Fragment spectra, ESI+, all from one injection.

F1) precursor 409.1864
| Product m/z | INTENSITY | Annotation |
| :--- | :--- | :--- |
| 137.060 | 100 | C8H9O2+ |
| 175.076 | 31 | C11H11O2+ |
| 189.091 | 46 | C12H13O2+ |
| 201.091 | 64 | C13H13O2+ |
| 203.107 | 34 | C13H15O2+ |
| 213.091 | 40 | C14H13O2+ |
| 219.102 | 84 | C13H15O3+ |
| 225.091 | 55 |  |
| 239.107 | 92 |  |
| 255.102 | 35 |  |
| 264.163 | 81 |  |
| 267.102 | 36 |  |
| 285.112 | 58 |  |
| 299.128 | 50 | C18H19O4+ |
Ion formula probably C21H29O8+. Estimated probability 0.81. Observed at 454 s.

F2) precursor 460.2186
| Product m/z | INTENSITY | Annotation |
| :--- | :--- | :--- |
| 245.117 | 51 | C15H17O3+ |
| 273.113 | 65 |  |
| 287.128 | 54 |  |
| 291.123 | 65 |  |
| 301.107 | 65 |  |
| 305.139 | 64 |  |
| 319.118 | 62 |  |
| 333.133 | 100 | C18H21O6+ |
| 351.144 | 79 | C18H23O7+ |
| 361.128 | 66 | C19H21O7+ loss of C2H13NO3 |
| 365.160 | 83 | C19H25O7+ loss of C2H9NO3 |
| 379.139 | 70 | C19H23O8+ loss of C2H11NO2 |
| 393.151 | 77 |  |
| 411.167 | 83 | C20H27O9+ loss of CH7NO |
Ion C21H34NO10+, likely [M+NH4]+ of C21H30O10; structure open. Estimated probability 0.90. Observed at 459 s.

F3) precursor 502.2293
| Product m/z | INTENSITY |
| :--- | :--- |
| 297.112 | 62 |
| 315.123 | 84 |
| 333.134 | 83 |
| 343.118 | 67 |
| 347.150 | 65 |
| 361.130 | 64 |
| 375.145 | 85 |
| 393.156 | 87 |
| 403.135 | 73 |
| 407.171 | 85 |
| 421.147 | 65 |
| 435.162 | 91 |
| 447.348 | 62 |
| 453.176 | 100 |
Probably not a sample metabolite as such: calcium adduct ion, CaC18H39N4O8Na+. Estimated probability 0.50. Observed at 459 s.

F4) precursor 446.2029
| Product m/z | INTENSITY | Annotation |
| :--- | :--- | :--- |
| 217.086 | 16 | C13H13O3+ |
| 245.081 | 16 | C14H13O4+ |
| 259.097 | 15 |  |
| 263.092 | 24 |  |
| 277.107 | 33 |  |
| 287.092 | 13 |  |
| 291.123 | 13 |  |
| 305.102 | 22 |  |
| 323.113 | 13 |  |
| 337.128 | 100 | C17H21O7+ |
| 351.145 | 13 | C18H23O7+ loss of C2H9NO3 |
| 355.140 | 19 | C17H23O8+ loss of C3H9NO2 |
| 369.154 | 18 | C18H25O8+ loss of C2H7NO2 |
| 397.147 | 19 |  |
Ion C20H32NO10+, likely [M+NH4]+ of C20H28O10; structure open. Estimated probability 0.70. Observed at 461 s.

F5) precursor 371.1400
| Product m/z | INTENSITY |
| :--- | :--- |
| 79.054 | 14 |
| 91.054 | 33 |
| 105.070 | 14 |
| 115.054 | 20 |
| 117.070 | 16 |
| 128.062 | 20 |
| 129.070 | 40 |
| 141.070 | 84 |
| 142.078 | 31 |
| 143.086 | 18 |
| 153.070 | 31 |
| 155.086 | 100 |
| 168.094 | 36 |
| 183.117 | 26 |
Small ions: 155.086 C12H11+, 143.086 C11H11+, 141.070 C11H9+, 129.070 C10H9+, 117.070 C9H9+, 115.054 C9H7+, 105.070 C8H9+, 91.054 C7H7+, 79.054 C6H7+. Formula candidates: C23H19N2O3+ (93% of fragment height). Observed at 463 s.

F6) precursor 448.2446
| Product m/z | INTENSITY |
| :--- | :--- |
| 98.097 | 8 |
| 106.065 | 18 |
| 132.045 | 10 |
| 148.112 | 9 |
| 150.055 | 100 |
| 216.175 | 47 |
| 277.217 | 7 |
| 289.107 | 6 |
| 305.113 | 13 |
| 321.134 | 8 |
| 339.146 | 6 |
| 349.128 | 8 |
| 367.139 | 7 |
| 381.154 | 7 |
Small ions: 148.112 C10H14N+, 106.065 C7H8N+, 98.097 C6H12N+. Formula candidates: C23H34N3O6+ (84% of fragment height). Observed at 464 s.

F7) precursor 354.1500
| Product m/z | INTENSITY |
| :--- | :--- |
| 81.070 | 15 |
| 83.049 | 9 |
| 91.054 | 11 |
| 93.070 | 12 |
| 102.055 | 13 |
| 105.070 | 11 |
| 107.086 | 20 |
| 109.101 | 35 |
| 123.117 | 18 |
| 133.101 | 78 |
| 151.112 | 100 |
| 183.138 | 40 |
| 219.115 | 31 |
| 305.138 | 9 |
Small ions: 151.112 C10H15O+, 133.101 C10H13+, 123.117 C9H15+, 109.101 C8H13+, 107.086 C8H11+, 105.070 C8H9+, 102.055 C4H8NO2+, 93.070 C7H9+, 91.054 C7H7+, 83.049 C5H7O+, 81.070 C6H9+. Formula candidates: C21H21FNO3+ (78% of fragment height). Observed at 466 s.

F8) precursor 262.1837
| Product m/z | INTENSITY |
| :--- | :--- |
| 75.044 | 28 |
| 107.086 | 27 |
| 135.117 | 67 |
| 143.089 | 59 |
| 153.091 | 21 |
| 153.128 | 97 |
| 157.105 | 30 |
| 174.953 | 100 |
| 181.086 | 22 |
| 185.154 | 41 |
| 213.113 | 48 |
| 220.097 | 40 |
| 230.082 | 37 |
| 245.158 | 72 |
Precursor loses NH3 to 245.158. Small ions: 75.044 C3H7O2+. Observed at 466 s.

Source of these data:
Source given for the study: environmental samples
Acquired on: Q Exactive
Preparation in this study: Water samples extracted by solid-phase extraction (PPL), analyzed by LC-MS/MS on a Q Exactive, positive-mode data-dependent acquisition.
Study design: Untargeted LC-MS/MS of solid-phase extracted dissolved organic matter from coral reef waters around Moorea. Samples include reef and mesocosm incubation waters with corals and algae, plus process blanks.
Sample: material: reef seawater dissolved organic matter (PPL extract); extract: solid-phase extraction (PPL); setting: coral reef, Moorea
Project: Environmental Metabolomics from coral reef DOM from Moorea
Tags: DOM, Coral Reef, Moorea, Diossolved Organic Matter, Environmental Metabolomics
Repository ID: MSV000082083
